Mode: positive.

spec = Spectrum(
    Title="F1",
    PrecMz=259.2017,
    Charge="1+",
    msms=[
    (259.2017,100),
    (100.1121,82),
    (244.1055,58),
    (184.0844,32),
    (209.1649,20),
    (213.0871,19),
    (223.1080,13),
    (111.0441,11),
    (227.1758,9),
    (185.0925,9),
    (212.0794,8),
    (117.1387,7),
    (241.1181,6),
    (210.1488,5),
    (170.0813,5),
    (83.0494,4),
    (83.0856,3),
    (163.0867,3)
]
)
Composition C13H27N2O3+; not identified further. This scan alone may not settle the call. tR 0.9 min.

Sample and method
Source given for the study: Ocean Environmental Samples
MS platform: Q Exactive
Method: Q Exactive
Data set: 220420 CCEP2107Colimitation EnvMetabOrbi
Keywords: Ocean
Repository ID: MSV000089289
